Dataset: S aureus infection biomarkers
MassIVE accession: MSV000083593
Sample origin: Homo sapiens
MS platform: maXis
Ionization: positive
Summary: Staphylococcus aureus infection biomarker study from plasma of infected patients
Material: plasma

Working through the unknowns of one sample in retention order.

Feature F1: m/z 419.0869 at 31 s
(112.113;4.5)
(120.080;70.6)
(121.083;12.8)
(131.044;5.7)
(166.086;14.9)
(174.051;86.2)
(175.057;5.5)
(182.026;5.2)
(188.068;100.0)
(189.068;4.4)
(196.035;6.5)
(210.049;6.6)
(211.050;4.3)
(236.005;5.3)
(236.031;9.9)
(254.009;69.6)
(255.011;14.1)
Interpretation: Formula candidates: C14H19N4O9S+ (100% of fragment height). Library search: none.

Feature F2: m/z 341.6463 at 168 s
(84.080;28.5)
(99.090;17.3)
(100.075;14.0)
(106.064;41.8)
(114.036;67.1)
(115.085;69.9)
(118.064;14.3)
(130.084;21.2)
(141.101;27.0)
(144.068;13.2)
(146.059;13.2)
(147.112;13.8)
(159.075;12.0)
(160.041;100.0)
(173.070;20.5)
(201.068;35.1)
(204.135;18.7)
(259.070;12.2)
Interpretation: By mass alone: 115.085 C5H11N2O+, 99.090 C5H11N2+, 84.080 C5H10N+. Possible markers: 84.080 (lysine or pipecolate immonium). No formula scored well. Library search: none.

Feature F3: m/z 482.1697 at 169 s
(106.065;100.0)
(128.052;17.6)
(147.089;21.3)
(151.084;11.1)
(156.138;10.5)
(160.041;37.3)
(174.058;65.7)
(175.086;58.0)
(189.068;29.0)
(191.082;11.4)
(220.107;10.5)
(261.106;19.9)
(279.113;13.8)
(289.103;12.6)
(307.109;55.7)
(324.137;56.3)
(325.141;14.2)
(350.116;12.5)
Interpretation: Ion C20H28N5O7S+, likely [M+H]+ of C20H27N5O7S; structure open.
Annotated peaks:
- 220.107 C11H14N3O2+
- 191.082 C10H11N2O2+
- 175.086 C10H11N2O+
- 174.058 C7H12NO2S+
- 160.041 C6H10NO2S+
- 156.138 C9H18NO+
- 128.052 C6H10NS+
- 106.065 C7H8N+

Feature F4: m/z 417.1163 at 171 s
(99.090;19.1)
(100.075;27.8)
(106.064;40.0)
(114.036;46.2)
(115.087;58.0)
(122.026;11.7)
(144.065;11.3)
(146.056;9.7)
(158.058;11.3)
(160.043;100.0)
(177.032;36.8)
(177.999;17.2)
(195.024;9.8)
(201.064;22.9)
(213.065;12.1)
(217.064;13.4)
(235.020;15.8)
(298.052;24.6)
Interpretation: By mass alone: 115.087 C5H11N2O+, 99.090 C5H11N2+. No formula scored well. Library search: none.

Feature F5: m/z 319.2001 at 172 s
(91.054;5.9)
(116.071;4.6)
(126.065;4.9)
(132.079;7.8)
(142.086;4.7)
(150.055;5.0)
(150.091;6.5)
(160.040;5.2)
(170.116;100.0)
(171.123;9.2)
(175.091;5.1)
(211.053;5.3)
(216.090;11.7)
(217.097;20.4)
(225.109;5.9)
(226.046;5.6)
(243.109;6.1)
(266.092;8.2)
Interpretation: Ion C18H27N2O3+, likely [M+H]+ of C18H26N2O3; structure open.
Annotated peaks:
- 217.097 C12H13N2O2+ (loss of C6H14O)
- 170.116 C9H16NO2+ (loss of C9H11NO)
- 160.040 C9H6NO2+ (loss of C9H21NO)
- 150.091 C9H12NO+ (loss of C9H15NO2)
- 150.055 C8H8NO2+ (loss of C10H19NO)
- 142.086 C7H12NO2+ (loss of C11H15NO)
- 132.079 C9H10N+ (loss of C9H17NO3)
- 116.071 C5H10NO2+
- 91.054 C7H7+

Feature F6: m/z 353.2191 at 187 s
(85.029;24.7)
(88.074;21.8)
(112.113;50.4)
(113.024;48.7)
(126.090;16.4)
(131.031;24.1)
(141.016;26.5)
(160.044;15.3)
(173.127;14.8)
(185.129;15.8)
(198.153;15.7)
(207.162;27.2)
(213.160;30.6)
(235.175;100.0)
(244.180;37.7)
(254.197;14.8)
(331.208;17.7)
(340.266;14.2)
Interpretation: Neutral losses: C6H10O4 to 207.162. By mass alone: 113.024 C5H5O3+, 112.113 C7H14N+, 88.074 C4H10NO+, 85.029 C4H5O2+. No formula scored well. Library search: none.

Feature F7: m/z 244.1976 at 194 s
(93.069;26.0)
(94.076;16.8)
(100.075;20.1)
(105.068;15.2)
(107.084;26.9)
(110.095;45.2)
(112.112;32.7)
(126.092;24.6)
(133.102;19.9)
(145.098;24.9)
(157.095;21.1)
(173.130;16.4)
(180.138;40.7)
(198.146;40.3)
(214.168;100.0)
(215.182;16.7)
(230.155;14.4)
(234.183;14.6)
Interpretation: No formula scored well. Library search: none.

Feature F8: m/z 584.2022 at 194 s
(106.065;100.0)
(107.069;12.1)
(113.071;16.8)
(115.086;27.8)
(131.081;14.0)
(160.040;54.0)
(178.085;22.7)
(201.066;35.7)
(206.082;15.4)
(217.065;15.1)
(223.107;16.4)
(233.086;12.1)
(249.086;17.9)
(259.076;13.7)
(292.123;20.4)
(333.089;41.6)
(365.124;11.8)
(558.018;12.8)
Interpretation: By mass alone: 115.086 C5H11N2O+. No formula scored well. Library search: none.

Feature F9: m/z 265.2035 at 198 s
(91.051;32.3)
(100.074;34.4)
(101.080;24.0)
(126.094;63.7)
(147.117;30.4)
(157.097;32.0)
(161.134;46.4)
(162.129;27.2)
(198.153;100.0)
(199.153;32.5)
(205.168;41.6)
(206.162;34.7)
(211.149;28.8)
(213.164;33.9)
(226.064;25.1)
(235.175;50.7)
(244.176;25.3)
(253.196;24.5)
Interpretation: No formula scored well. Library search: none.

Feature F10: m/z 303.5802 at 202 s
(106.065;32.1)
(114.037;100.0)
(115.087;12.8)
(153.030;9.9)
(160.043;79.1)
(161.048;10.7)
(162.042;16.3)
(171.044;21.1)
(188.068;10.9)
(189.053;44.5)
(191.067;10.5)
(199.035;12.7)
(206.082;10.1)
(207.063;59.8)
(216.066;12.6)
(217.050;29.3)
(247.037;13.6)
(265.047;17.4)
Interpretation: No formula scored well. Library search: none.

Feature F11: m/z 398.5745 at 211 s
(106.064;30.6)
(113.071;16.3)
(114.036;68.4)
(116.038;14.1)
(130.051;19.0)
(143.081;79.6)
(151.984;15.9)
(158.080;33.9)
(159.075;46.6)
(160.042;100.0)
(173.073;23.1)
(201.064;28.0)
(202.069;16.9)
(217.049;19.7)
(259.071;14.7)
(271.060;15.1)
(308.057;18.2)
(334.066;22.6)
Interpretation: By mass alone: 113.071 C5H9N2O+. No formula scored well. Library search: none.

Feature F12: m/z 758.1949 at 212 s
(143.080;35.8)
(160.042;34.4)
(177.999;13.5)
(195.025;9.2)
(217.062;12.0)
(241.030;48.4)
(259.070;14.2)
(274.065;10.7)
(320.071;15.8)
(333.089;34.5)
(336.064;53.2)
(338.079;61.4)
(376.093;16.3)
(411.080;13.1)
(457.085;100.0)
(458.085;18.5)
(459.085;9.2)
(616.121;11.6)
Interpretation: Tentative composition C29H40N7O11S3+.
Annotated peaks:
- 160.042 C6H10NO2S+
- 143.080 C6H11N2O2+

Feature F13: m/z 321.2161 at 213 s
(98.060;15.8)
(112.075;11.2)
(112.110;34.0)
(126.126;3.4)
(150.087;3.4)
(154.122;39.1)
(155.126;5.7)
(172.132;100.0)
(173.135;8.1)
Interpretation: Formula candidates: C18H29N2O3+ (70% of fragment height). The first would be C18H28N2O3 as [M+H]+. If C18H29N2O3+: peaks explained: 172.132 C9H18NO2+, 154.122 C9H16NO+, 112.110 C7H14N+, 112.075 C6H10NO+, 98.060 C5H8NO+. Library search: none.

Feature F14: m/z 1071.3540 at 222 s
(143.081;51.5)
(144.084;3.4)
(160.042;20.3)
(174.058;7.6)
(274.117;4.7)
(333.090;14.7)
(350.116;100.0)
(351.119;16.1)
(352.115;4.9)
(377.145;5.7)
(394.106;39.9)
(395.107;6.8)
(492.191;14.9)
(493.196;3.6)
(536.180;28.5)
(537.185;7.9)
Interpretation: Tentative composition C46H59N10O16S2+.
Annotated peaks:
- 174.058 C7H12NO2S+
- 160.042 C6H10NO2S+
- 143.081 C6H11N2O2+
Chance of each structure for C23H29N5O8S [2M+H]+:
- CCN1CCN(C(=O)NC(C(=O)NC(C(=O)O)C2NC(C(=O)O)C(C)(C)S2)c2ccccc2)C(=O)C1=O, p=30%
- something else, p=70%

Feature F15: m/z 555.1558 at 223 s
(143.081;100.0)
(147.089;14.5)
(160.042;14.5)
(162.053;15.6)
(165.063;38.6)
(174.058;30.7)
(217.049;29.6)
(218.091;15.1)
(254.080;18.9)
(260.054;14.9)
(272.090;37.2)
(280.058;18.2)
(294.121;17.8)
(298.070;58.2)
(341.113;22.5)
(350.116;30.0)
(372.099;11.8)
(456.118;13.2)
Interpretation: Formula candidates: C23H31N4O8S2+ (100% of fragment height). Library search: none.

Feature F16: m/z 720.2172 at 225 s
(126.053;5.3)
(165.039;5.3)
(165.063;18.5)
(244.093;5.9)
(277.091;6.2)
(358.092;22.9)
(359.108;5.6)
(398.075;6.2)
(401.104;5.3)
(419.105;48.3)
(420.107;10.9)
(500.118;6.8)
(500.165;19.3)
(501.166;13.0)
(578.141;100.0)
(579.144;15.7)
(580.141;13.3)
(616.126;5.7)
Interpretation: Formula candidates: C26H42NO22+ (97% of fragment height); C33H38NO17+ (97% of fragment height). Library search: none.

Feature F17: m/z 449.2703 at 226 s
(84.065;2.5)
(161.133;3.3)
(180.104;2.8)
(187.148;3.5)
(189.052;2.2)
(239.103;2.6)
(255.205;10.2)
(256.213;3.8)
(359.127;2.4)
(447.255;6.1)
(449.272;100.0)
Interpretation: Tentative composition C29H37O4+. This scan alone may not settle the call.

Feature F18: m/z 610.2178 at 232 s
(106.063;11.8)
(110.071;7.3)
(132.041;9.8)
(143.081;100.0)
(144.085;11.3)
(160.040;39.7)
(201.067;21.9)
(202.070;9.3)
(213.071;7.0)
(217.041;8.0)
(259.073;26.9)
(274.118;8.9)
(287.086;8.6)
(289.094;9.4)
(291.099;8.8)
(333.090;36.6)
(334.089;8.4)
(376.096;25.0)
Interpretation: Tentative composition C26H36N5O10S+.
Annotated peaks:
- 160.040 C9H6NO2+
- 143.081 C6H11N2O2+
- 110.071 C5H8N3+
Chance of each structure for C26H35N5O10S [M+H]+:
- CCN1CCN(C(=O)NC(C(=O)NC(C(=O)OCC(O)CO)C2NC(C(=O)O)C(C)(C)S2)c2ccccc2)C(=O)C1=O (in silico), p=8%
- CCN1CCN(C(=O)NC(C(=O)NC(C(=O)O)C2NC(C(=O)OCC(O)CO)C(C)(C)S2)c2ccccc2)C(=O)C1=O (in silico), p=6%
- something else, p=86%

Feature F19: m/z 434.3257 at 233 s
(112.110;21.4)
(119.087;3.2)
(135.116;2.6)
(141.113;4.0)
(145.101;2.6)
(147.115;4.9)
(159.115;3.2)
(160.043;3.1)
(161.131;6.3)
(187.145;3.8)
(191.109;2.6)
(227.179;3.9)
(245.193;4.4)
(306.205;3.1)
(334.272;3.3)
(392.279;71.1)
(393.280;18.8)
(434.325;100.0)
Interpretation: Neutral losses: C3H6 to 392.279. By mass alone: 112.110 C7H14N+. No formula scored well. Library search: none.

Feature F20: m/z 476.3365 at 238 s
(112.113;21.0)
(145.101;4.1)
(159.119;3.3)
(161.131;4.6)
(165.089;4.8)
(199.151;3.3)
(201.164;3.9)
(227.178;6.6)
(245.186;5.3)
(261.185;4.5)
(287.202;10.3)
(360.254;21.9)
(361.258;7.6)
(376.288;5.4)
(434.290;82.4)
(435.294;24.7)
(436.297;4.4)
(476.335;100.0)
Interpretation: Neutral losses: C3H6 to 434.290. By mass alone: 112.113 C7H14N+. No formula scored well. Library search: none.

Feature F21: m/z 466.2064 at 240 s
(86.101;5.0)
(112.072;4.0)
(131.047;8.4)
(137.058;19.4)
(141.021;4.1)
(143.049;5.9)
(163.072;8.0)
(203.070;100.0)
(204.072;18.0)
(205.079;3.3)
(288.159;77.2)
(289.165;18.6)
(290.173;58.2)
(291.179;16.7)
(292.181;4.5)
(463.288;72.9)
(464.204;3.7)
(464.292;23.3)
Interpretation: Ion C23H32NO9+, likely [M+H]+ of C23H31NO9; structure open. Class: Organooxygen compounds. This scan alone may not settle the call.
Annotated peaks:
- 291.179 C14H27O6+ (loss of C9H5NO3)
- 290.173 C17H24NO3+ (loss of C6H8O6)
- 289.165 C14H25O6+ (loss of C9H7NO3)
- 288.159 C17H22NO3+ (loss of C6H10O6)
- 203.070 C12H11O3+
- 143.049 C10H7O+
- 137.058 C8H9O2+
- 131.047 C9H7O+
Chance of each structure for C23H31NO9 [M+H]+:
- COc1cc(CCC=CC(=O)N2CCCCC2)ccc1OC1OC(C(=O)O)C(O)C(O)C1O (in silico), p=17%
- something else, p=83%

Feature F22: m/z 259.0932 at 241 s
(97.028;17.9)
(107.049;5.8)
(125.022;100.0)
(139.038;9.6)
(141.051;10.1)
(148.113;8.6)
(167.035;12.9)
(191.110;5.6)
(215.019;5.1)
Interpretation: Tentative composition C13H16NaO4+. Another ion of the same compound would help confirm this.
Annotated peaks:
- 167.035 C8H7O4+ (loss of C5H9Na)
- 141.051 C5H10NaO3+ (loss of C8H6O)
- 107.049 C7H7O+ (loss of C6H9NaO3)
- 97.028 C5H5O2+ (loss of C8H11NaO2)

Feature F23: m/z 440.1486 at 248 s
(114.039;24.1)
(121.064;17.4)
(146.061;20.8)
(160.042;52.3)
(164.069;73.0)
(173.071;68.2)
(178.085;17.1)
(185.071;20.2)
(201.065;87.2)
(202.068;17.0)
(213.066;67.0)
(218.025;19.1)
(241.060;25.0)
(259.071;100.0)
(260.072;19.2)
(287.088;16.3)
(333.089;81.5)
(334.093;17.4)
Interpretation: Formula candidates: C19H26N3O7S+ (100% of fragment height). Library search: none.

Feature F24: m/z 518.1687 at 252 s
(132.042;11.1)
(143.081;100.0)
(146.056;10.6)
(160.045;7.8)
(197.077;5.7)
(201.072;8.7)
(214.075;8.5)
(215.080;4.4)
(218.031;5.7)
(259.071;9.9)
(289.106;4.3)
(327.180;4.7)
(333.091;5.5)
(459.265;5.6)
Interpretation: Likely piperacillin, CCN1CCN(C(=O)NC(C(=O)NC2C(=O)N3C2SC(C)(C)C3C(=O)O)c2ccccc2)C(=O)C1=O or a close isomer (C23H27N5O7S, [M+H]+).
Annotated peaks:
- 197.077 C5H13N2O6+
- 146.056 C4H8N3O3+
- 143.081 C6H11N2O2+
Chance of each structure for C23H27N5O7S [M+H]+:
- piperacillin, CCN1CCN(C(=O)NC(C(=O)NC2C(=O)N3C2SC(C)(C)C3C(=O)O)c2ccccc2)C(=O)C1=O, p=82%
- CCN1CCN(C(=O)NC(c2ccccc2)c2nc(C=NC(C(=O)O)C(C)(C)S)c(O)o2)C(=O)C1=O, p=10%
- something else, p=8%

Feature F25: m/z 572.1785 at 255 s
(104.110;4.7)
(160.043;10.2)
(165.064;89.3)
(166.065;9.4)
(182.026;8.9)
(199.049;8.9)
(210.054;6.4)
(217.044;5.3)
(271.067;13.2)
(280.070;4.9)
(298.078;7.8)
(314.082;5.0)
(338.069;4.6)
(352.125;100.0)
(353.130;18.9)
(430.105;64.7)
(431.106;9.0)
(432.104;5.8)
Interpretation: Tentatively CCN1CCN(C(=O)NC(C(=O)NC(C(=O)OC)C2NC(C(=O)O)C(C)(C)S2)c2ccccc2)C(=O)C1=O or a related isomer (C24H31N5O8S, [M+Na]+).
Chance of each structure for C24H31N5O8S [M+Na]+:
- CCN1CCN(C(=O)NC(C(=O)NC(C(=O)OC)C2NC(C(=O)O)C(C)(C)S2)c2ccccc2)C(=O)C1=O, p=55%
- something else, p=45%
